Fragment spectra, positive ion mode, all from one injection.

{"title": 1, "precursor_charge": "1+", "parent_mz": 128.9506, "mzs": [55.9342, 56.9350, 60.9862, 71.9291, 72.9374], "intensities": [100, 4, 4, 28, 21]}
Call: Reads as inorganic or metal-containing ion. Eluted at 100 s.

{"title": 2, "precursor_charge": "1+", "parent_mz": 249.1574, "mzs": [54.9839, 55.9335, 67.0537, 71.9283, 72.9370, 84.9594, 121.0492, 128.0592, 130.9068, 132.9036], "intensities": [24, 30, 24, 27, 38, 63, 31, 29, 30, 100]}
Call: Small ions: 67.0537 C5H7+. No formula scored well. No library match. Eluted at 140 s.

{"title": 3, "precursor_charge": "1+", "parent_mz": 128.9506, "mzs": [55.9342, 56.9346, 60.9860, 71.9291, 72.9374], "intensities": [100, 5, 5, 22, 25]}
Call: Reads as inorganic or metal-containing ion. Eluted at 93 s.

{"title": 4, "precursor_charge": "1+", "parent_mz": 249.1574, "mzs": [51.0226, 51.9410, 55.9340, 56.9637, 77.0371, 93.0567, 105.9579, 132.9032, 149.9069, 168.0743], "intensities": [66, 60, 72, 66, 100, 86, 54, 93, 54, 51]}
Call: Small ions: 51.0226 C4H3+. No formula scored well. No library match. Eluted at 134 s.

{"title": 5, "precursor_charge": "1+", "parent_mz": 261.1232, "mzs": [51.0225, 70.0649, 77.0387, 79.0538, 84.9599, 91.0539, 96.0443, 98.0609, 107.0491, 119.0486], "intensities": [5, 66, 37, 14, 6, 36, 11, 8, 100, 6], "label": ["C4H3+", "C4H8N+", "C6H5+", "C6H7+", "", "C7H7+", "C5H6NO+", "", "C7H7O+", "C8H7O+"]}
Call: Likely cyclo(tyrosyl-prolyl), O=C1NC(Cc2ccc(O)cc2)C(=O)N2CCCC12 or a close isomer (C14H16N2O3, [M+H]+). Likely class: Carboxylic acids and derivatives. Eluted at 141 s.
Ranked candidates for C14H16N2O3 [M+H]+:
- cyclo(tyrosyl-prolyl), O=C1NC(Cc2ccc(O)cc2)C(=O)N2CCCC12 0.90
- none of these 0.10

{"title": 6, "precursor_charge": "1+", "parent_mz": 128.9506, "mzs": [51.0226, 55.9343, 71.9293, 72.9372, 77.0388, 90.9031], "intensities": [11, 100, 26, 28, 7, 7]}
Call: Reads as inorganic or metal-containing ion. Eluted at 73 s.

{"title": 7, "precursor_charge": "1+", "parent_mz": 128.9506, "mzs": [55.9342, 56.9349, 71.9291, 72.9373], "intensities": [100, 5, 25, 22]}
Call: Reads as inorganic or metal-containing ion. Eluted at 20 s.

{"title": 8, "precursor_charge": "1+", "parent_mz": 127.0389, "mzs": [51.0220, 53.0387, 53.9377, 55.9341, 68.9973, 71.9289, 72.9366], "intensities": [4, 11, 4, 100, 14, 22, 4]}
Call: The ion is C6H7O3+. Some main peaks are unassigned, so the spectrum may be mixed. Eluted at 57 s.

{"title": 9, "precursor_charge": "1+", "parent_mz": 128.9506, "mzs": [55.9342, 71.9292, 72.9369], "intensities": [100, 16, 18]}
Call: Reads as inorganic or metal-containing ion. Eluted at 110 s.

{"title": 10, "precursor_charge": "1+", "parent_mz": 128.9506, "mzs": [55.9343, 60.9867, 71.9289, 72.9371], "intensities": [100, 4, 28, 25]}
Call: Reads as inorganic or metal-containing ion. Eluted at 118 s.

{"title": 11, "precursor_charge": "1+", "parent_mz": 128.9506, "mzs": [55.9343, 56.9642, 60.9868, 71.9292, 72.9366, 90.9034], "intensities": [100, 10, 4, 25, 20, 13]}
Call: Reads as inorganic or metal-containing ion. Eluted at 38 s.

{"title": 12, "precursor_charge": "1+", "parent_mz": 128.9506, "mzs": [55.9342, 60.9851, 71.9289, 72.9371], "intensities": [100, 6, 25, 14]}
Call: Reads as inorganic or metal-containing ion. Eluted at 128 s.

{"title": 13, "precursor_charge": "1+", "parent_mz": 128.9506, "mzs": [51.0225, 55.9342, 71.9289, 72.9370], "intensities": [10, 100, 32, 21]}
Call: Reads as inorganic or metal-containing ion. Eluted at 91 s.

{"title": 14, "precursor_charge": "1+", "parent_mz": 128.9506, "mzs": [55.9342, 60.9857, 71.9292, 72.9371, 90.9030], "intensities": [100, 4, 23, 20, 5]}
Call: Reads as inorganic or metal-containing ion. Eluted at 54 s.

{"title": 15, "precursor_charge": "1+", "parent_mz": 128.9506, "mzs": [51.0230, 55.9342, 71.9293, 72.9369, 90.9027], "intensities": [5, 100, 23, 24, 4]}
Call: Reads as inorganic or metal-containing ion. Eluted at 69 s.

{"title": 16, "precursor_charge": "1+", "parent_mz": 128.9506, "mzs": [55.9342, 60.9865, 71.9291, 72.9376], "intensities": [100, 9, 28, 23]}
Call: Reads as inorganic or metal-containing ion. Eluted at 121 s.

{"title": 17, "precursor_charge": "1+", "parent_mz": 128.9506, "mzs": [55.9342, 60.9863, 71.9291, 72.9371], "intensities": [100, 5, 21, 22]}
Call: Reads as inorganic or metal-containing ion. Eluted at 61 s.

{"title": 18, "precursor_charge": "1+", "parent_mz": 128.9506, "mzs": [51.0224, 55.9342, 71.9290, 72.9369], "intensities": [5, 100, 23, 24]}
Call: Reads as inorganic or metal-containing ion. Eluted at 104 s.

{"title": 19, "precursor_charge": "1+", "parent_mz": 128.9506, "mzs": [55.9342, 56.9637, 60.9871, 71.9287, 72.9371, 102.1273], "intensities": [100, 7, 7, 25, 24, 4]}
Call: Reads as inorganic or metal-containing ion. Eluted at 63 s.

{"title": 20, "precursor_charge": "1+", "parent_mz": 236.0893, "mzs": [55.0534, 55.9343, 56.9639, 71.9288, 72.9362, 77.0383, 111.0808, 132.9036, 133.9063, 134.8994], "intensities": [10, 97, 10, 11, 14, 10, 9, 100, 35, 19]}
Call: Small ions: 111.0808 C7H11O+, 77.0383 C6H5+, 55.0534 C4H7+. No formula scored well. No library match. Eluted at 155 s.

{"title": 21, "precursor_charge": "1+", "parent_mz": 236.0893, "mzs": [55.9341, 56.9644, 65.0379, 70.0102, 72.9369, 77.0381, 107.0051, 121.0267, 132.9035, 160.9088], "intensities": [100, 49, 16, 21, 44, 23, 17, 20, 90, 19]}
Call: Small ions: 77.0381 C6H5+, 65.0379 C5H5+. No formula scored well. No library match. Eluted at 158 s.

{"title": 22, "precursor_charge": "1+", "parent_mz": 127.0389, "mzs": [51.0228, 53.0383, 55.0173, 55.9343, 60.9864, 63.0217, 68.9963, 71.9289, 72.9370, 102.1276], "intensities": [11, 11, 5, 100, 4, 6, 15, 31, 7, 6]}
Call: The ion is C6H7O3+. Some main peaks are unassigned, so the spectrum may be mixed. Eluted at 53 s.

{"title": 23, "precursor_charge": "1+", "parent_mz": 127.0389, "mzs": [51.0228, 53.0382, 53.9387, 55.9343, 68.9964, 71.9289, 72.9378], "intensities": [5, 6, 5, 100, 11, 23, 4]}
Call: The ion is C6H7O3+. Some main peaks are unassigned, so the spectrum may be mixed. Eluted at 41 s.

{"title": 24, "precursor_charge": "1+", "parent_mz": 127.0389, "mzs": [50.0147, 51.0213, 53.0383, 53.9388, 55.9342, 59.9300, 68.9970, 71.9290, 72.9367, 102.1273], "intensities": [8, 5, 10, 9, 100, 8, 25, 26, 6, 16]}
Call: The ion is C6H7O3+. Some main peaks are unassigned, so the spectrum may be mixed. Eluted at 50 s.

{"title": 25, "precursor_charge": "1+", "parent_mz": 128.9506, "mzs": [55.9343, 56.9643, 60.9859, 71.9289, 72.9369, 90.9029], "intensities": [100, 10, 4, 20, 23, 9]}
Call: Reads as inorganic or metal-containing ion. Eluted at 42 s.

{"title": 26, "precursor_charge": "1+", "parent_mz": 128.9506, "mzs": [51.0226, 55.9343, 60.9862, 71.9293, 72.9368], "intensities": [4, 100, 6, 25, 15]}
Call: Reads as inorganic or metal-containing ion. Eluted at 124 s.

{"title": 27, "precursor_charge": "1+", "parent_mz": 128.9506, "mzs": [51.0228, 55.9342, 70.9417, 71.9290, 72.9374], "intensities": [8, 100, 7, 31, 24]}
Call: Reads as inorganic or metal-containing ion. Eluted at 85 s.

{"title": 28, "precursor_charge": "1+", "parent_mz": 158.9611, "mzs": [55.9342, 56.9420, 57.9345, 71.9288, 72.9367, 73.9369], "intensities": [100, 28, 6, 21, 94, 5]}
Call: Reads as inorganic or metal-containing ion. Eluted at 17 s.

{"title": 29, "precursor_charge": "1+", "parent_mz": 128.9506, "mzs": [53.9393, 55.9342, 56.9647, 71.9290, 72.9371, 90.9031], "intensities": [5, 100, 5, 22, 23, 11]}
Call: Reads as inorganic or metal-containing ion. Eluted at 45 s.

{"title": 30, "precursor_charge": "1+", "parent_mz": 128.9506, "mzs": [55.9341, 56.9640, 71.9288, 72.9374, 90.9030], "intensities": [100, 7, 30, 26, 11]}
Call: Reads as inorganic or metal-containing ion. Eluted at 48 s.

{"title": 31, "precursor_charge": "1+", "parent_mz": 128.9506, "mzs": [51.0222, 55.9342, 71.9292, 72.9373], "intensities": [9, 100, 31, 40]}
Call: Reads as inorganic or metal-containing ion. Eluted at 131 s.

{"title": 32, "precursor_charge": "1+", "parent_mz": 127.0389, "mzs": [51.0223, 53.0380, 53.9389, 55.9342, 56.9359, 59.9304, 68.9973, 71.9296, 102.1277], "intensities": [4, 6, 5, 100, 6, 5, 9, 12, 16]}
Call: The ion is C6H7O3+. Some main peaks are unassigned, so the spectrum may be mixed. Eluted at 47 s.

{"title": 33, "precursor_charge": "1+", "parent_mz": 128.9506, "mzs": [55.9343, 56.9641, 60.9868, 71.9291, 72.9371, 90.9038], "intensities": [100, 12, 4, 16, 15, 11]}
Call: Reads as inorganic or metal-containing ion. Eluted at 36 s.

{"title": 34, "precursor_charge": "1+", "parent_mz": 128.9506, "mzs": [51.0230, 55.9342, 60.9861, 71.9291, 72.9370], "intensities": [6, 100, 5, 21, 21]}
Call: Reads as inorganic or metal-containing ion. Eluted at 106 s.

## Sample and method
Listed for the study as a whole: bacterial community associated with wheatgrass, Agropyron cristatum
Acquired on: Agilent iFunnel 6550 Q-ToF LC/MS System
Study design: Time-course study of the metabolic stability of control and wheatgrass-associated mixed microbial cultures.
Material: mixed microbial culture
Data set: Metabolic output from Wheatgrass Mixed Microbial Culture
